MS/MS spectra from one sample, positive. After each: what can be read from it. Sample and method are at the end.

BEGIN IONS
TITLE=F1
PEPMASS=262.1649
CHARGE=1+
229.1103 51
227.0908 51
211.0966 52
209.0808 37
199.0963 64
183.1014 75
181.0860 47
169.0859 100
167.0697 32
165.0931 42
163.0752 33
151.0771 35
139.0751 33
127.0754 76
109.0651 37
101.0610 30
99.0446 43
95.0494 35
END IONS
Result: Likely formula C12H20O5 ([M+NH4]+, ion C12H24NO5+). RT = 0.8 min

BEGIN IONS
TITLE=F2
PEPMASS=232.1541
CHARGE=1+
214.1435 30 C11H20NO3+ (loss of H2O)
199.0964 100
197.0804 22
181.0858 83
163.0751 35
155.0703 29 C8H11O3+ (loss of C3H11NO)
153.0909 22
141.0547 17
139.0752 41 C8H11O2+ (loss of C3H11NO2)
137.0598 27 C8H9O2+ (loss of C3H13NO2)
135.0805 23
123.0443 17 C7H7O2+ (loss of C4H15NO2)
121.9665 23
113.0599 20 C6H9O2+ (loss of C5H13NO2)
109.0651 30 C7H9O+ (loss of C4H13NO3)
99.0445 42 C5H7O2+ (loss of C6H15NO2)
97.0652 24 C6H9O+ (loss of C5H13NO3)
95.0495 46 C6H7O+ (loss of C5H15NO3)
END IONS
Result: Ion formula probably C11H22NO4+. Estimated probability 0.59. RT = 0.9 min

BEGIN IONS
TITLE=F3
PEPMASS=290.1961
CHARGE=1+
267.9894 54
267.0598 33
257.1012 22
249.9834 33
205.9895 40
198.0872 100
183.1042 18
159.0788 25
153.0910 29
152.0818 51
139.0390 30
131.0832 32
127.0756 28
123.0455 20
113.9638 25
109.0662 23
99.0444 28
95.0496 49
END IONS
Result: Ion formula probably C14H28NO5+. This spectrum alone may not be enough to confirm it. Much of the strong signal is not assigned to this ion. RT = 0.9 min

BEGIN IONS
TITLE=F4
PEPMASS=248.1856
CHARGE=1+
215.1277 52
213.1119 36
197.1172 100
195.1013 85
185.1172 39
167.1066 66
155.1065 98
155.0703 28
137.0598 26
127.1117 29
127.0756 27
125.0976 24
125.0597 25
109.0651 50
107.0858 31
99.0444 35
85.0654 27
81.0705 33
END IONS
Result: Likely formula C12H22O4 ([M+NH4]+, ion C12H26NO4+). RT = 0.9 min

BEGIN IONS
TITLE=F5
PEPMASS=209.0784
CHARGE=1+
209.0783 47 C9H14NaO4+ precursor
193.0854 4
181.0857 8
167.0702 100 C9H11O3+ (loss of H3NaO)
149.0596 13 C9H9O2+ (loss of H5NaO2)
122.0966 6
121.0649 4 C8H9O+ (loss of CH5NaO3)
END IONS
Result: Ion formula probably C9H14NaO4+. A better scan would help confirm this. Estimated probability 0.71. RT = 0.9 min

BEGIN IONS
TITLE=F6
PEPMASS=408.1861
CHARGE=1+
229.1068 11 C11H17O5+ (loss of C6H13NO5)
211.0963 16 C11H15O4+ (loss of C6H15NO6)
193.0858 5 C11H13O3+
168.0734 11
167.0702 100 C9H11O3+
END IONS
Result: Tentatively COc1cc(CC(O)CO)cc(OC)c1OC1OC(CO)C(O)C(O)C1O or a related isomer (C17H26O10, [M+NH4]+). Estimated probability 0.53. RT = 0.9 min.
Structure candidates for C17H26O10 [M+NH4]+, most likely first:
  COc1cc(CC(O)CO)cc(OC)c1OC1OC(CO)C(O)C(O)C1O 0.53
  Todatriol glucoside, COc1cc(CC(O)COC2OC(CO)C(O)C(O)C2O)cc(O)c1OC 0.10
  COc1cc(CC(O)COC2OC(CO)C(O)C(O)C2O)cc(OC)c1O 0.06
  none of these 0.31

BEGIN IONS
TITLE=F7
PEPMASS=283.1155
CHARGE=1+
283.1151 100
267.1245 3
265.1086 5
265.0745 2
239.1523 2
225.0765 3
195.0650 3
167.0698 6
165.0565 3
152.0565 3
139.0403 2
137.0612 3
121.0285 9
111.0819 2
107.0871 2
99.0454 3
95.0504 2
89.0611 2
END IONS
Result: Ion formula probably C12H20NaO6+. This spectrum alone may not be enough to confirm it. RT = 0.9 min

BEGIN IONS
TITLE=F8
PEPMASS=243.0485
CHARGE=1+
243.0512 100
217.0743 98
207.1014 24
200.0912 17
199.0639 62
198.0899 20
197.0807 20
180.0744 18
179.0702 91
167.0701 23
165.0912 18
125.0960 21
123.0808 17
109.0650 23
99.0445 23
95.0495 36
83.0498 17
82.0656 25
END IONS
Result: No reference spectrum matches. No formula scored well. Fragments with one fitting formula: 109.0650 C7H9O+, 99.0445 C5H7O2+, 95.0495 C6H7O+, 83.0498 C5H7O+. RT = 0.9 min

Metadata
Listed for the study as a whole: Homo sapiens, environmental samples
Mass spectrometer: Orbitrap (Q-Exactive)
Study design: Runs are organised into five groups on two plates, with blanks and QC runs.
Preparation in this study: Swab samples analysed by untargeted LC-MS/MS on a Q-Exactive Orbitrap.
Sample metadata: material: swab
